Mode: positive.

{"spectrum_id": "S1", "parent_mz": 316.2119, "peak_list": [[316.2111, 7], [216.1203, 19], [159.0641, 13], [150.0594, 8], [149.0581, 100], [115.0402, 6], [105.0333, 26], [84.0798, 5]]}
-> Composition C16H30NO5+; not identified further. This scan alone may not settle the call. Confidence 0.94. Eluted at 102 s.
Peak formulas, by exact mass: 84.0798 = C5H10N+; 105.0333 = C7H5O+; 115.0402 = C5H7O3+; 149.0581 = C9H9O2+; 159.0641 = C7H11O4+; 316.2111 = C16H30NO5+ precursor

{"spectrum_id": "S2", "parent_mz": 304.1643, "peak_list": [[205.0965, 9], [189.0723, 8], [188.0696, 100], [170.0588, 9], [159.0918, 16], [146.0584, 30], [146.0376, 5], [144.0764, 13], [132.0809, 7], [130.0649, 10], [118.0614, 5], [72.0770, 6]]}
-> Tentatively Val-trp, CC(C)C(N)C(=O)NC(Cc1c[nH]c2ccccc12)C(=O)O or a related isomer (C16H21N3O3, [M+H]+). Class: Carboxylic acids and derivatives. Confidence 0.63. Eluted at 161 s.
Peak formulas, by exact mass: 118.0614 = C3H8N3O2+; 130.0649 = C9H8N+; 132.0809 = C9H10N+; 144.0764 = C5H10N3O2+; 146.0584 = C9H8NO+; 159.0918 = C10H11N2+; 170.0588 = C11H8NO+; 188.0696 = C11H10NO2+; 205.0965 = C11H13N2O2+ loss of C5H9NO
Chance of each structure for C16H21N3O3 [M+H]+: Val-trp, CC(C)C(N)C(=O)NC(Cc1c[nH]c2ccccc12)C(=O)O: 0.63; 2-(2-aminopentanoylamino)-3-(1H-indol-3-yl)propanoic acid, CCCC(N)C(=O)NC(Cc1c[nH]c2ccccc12)C(=O)O: 0.07; tryptophylvaline, CC(C)C(NC(=O)C(N)Cc1c[nH]c2ccccc12)C(=O)O: 0.04; something else: 0.26

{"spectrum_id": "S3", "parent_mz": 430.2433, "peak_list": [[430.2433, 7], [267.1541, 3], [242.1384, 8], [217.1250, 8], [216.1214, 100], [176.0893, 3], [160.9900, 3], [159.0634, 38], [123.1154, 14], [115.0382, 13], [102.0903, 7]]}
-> [M+H]+ of C21H35NO8, probably COC(=O)CCC(=O)OCCN1C(C)(C)CC(OC(=O)CCC(=O)OC)CC1(C)C. Class: Carboxylic acids and derivatives. Confidence 0.78. Eluted at 207 s.
Peak formulas, by exact mass: 102.0903 = C5H12NO+; 115.0382 = C5H7O3+; 123.1154 = C9H15+; 216.1214 = C10H18NO4+; 242.1384 = C12H20NO4+; 430.2433 = C21H36NO8+ precursor
Chance of each structure for C21H35NO8 [M+H]+: COC(=O)CCC(=O)OCCN1C(C)(C)CC(OC(=O)CCC(=O)OC)CC1(C)C: 0.78; something else: 0.22

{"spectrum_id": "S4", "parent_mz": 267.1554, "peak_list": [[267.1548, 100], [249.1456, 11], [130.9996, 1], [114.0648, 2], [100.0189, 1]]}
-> Tentatively Brassylic acid, O=C(O)CCCCCCCCCCCC(=O)O or a related isomer (C13H24O4, [M+Na]+). This scan alone may not settle the call. Confidence 0.51. Eluted at 208 s.
Peak formulas, by exact mass: 249.1456 = C13H22NaO3+ loss of H2O; 267.1548 = C13H24NaO4+ precursor
Chance of each structure for C13H24O4 [M+Na]+: Brassylic acid, O=C(O)CCCCCCCCCCCC(=O)O: 0.36; 7-Megastigmene-3,5,6,9-tetraol, CC(O)C=CC1(O)C(C)(C)CC(O)CC1(C)O: 0.03; something else: 0.61

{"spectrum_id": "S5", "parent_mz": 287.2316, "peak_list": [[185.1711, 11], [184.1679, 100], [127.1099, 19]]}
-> [M+H]+ of C15H30N2O3, probably carboxymethyl-dimethyl-[3-(octanoylamino)propyl]azanium, CCCCCCCC(=O)NCCC[N+](C)(C)CC(=O)[O-]. Confidence 0.82. Eluted at 222 s.
Peak formulas, by exact mass: 184.1679 = C11H22NO+
Chance of each structure for C15H30N2O3 [M+H]+: carboxymethyl-dimethyl-[3-(octanoylamino)propyl]azanium, CCCCCCCC(=O)NCCC[N+](C)(C)CC(=O)[O-]: 0.82; something else: 0.18

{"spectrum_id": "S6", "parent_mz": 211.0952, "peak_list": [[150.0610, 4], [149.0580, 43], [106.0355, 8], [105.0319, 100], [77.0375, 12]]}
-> [M+H]+ of C11H14O4, probably 2-(2-Hydroxyethoxy)ethyl benzoate, O=C(OCCOCCO)c1ccccc1. Class: Benzene and substituted derivatives. Confidence 0.75. Eluted at 226 s.
Peak formulas, by exact mass: 77.0375 = C6H5+ phenyl; 105.0319 = C7H5O+ benzoyl
Chance of each structure for C11H14O4 [M+H]+: 2-(2-Hydroxyethoxy)ethyl benzoate, O=C(OCCOCCO)c1ccccc1: 0.75; something else: 0.25

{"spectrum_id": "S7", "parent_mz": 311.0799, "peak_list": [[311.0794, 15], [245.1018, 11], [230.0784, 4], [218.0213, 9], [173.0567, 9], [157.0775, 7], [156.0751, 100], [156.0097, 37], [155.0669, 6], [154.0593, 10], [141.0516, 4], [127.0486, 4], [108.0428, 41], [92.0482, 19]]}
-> [M+H]+ of C12H14N4O4S, probably Sulfadimethoxine, COc1cc(NS(=O)(=O)c2ccc(N)cc2)nc(OC)n1. Class: Benzene and substituted derivatives. Confidence 0.79. Eluted at 234 s.
Peak formulas, by exact mass: 92.0482 = C6H6N+; 127.0486 = C5H7N2O2+; 156.0751 = C6H10N3O2+; 173.0567 = C6H9N2O4+; 245.1018 = C12H13N4O2+ loss of H2O2S; 311.0794 = C12H15N4O4S+ precursor
Chance of each structure for C12H14N4O4S [M+H]+: Sulfadimethoxine, COc1cc(NS(=O)(=O)c2ccc(N)cc2)nc(OC)n1: 0.79; sulphamoprine, COc1cc(OC)nc(NS(=O)(=O)c2ccc(N)cc2)n1: 0.09; Sulfadoxine, COc1ncnc(NS(=O)(=O)c2ccc(N)cc2)c1OC: 0.05; something else: 0.07

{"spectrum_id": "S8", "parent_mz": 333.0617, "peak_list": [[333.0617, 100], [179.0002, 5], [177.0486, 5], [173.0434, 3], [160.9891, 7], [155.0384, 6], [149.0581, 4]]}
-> Tentatively Sulfadimethoxine, COc1cc(NS(=O)(=O)c2ccc(N)cc2)nc(OC)n1 (C12H14N4O4S, [M+Na]+). Another ion of the same compound would help confirm this. Confidence 0.52. Eluted at 234 s.
Peak formulas, by exact mass: 177.0486 = C9H9N2S+; 179.0002 = C4H4N4NaOS+; 333.0617 = C12H14N4NaO4S+ precursor

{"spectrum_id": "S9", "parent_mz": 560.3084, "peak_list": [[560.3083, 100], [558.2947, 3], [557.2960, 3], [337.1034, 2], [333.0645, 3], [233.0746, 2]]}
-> Tentative composition C27H46NO11+. This scan alone may not settle the call. Eluted at 236 s.

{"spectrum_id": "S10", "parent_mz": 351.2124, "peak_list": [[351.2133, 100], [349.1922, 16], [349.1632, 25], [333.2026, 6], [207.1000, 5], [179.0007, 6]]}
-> Tentative composition C18H32NaO5+. This scan alone may not settle the call. Eluted at 251 s.

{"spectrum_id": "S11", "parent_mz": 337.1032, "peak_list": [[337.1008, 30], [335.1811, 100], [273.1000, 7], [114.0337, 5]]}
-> Tentative composition C27H13+. May be an in-source fragment. Some main peaks are unassigned, so the spectrum may be mixed. Eluted at 260 s.

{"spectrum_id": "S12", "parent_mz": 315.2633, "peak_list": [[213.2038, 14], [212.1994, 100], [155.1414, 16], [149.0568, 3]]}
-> Tentatively 2-[3-(decanoylamino)propyl-dimethylazaniumyl]acetate, CCCCCCCCCC(=O)NCCC[N+](C)(C)CC(=O)[O-] (C17H34N2O3, [M+H]+). Confidence 0.54. Eluted at 266 s.
Peak formulas, by exact mass: 212.1994 = C13H26NO+
Chance of each structure for C17H34N2O3 [M+H]+: 2-[3-(decanoylamino)propyl-dimethylazaniumyl]acetate, CCCCCCCCCC(=O)NCCC[N+](C)(C)CC(=O)[O-]: 0.54; something else: 0.46

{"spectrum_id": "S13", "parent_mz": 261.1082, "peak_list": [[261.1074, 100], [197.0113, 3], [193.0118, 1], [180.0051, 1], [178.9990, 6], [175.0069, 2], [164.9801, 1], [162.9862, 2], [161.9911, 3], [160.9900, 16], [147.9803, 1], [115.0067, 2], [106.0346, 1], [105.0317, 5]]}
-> Composition C13H18NaO4+; not identified further. Another ion of the same compound would help confirm this. Eluted at 270 s.

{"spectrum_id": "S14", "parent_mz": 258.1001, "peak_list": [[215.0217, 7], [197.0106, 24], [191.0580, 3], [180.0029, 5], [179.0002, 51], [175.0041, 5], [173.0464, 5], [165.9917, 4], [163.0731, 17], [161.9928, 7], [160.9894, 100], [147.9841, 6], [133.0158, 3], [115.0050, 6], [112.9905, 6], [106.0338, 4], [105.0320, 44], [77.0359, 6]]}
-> Reads as metal adduct ion. Confidence 0.55. Eluted at 271 s.

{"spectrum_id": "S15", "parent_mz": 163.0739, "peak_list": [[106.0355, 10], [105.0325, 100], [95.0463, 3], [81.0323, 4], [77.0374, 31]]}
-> Tentative composition C10H11O2+. This scan alone may not settle the call. Confidence 0.80. Eluted at 272 s.
Peak formulas, by exact mass: 77.0374 = C6H5+ loss of C4H6O2; 105.0325 = C7H5O+ loss of C3H6O
Chance of each structure: Benzoylacetone, CC(=O)CC(=O)c1ccccc1 as [M+H]+: 0.25; 2-hydroxypropyl benzoate, CC(O)COC(=O)c1ccccc1 as [M+H-H2O]+: 0.04; Allyl benzoate, C=CCOC(=O)c1ccccc1 as [M+H]+: 0.03; something else: 0.68

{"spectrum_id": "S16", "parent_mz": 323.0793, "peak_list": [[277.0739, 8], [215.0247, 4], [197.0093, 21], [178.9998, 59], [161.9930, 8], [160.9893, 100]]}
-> Reads as metal adduct ion. Confidence 0.71. Eluted at 275 s.

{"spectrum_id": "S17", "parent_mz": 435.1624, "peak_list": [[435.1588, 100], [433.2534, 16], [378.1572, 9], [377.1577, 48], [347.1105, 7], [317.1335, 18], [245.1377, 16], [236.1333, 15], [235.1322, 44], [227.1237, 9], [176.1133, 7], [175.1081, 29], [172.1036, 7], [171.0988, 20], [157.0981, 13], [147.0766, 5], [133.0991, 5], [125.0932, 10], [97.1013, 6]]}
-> Tentative composition C20H28NaO9+. This scan alone may not settle the call. Confidence 0.71. Eluted at 283 s.
Peak formulas, by exact mass: 97.1013 = C7H13+; 125.0932 = C6H14NaO+; 147.0766 = C8H12NaO+; 171.0988 = C7H16NaO3+; 175.1081 = C10H16NaO+; 227.1237 = C10H20NaO4+; 317.1335 = C16H22NaO5+; 435.1588 = C20H28NaO9+ precursor

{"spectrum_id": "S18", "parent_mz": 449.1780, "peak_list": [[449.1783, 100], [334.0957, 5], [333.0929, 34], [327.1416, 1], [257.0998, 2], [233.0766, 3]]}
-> Tentative composition C21H30NaO9+. This scan alone may not settle the call. Confidence 0.71. Eluted at 298 s.
Peak formulas, by exact mass: 233.0766 = C11H14NaO4+; 333.0929 = C15H18NaO7+; 449.1783 = C21H30NaO9+ precursor

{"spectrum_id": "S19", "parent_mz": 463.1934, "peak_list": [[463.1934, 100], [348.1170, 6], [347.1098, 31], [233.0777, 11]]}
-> Ion C22H32NaO9+, likely [M+Na]+ of C22H32O9; structure open. Confidence 0.89. Eluted at 314 s.
Peak formulas, by exact mass: 233.0777 = C11H14NaO4+; 347.1098 = C16H20NaO7+; 463.1934 = C22H32NaO9+ precursor

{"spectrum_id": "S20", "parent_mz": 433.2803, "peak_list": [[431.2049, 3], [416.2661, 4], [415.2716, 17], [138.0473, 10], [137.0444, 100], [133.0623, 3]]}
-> Tentative composition C23H37N4O4+. Confidence 0.61. Eluted at 323 s.
Peak formulas, by exact mass: 137.0444 = C5H5N4O+; 415.2716 = C23H35N4O3+ loss of H2O

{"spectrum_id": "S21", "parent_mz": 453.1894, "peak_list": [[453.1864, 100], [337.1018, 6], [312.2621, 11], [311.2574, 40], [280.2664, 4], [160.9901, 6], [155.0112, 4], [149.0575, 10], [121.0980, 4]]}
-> Composition C24H30NaO7+; not identified further. Another ion of the same compound would help confirm this. Eluted at 351 s.

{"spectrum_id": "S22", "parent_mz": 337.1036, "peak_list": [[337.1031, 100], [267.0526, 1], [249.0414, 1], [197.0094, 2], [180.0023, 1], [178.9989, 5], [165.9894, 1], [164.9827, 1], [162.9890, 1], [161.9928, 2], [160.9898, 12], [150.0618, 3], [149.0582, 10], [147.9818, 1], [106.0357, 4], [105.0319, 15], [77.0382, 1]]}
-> [M+Na]+ of C18H18O5, probably Diethylene glycol dibenzoate, O=C(OCCOCCOC(=O)c1ccccc1)c1ccccc1. Class: Benzene and substituted derivatives. Confidence 0.84. Eluted at 351 s.
Chance of each structure for C18H18O5 [M+Na]+: Diethylene glycol dibenzoate, O=C(OCCOCCOC(=O)c1ccccc1)c1ccccc1: 0.84; something else: 0.16

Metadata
Sample origin: Homo sapiens
Mass spectrometer: maXis
Study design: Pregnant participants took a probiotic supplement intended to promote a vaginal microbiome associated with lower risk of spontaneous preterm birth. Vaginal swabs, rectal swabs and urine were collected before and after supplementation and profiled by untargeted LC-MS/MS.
Sample metadata: clinical group: pregnant; treatment: after probiotic supplement; material: vaginal swab; method: C18 RP-UHPLC, positive, Bruker maXis Impact
Data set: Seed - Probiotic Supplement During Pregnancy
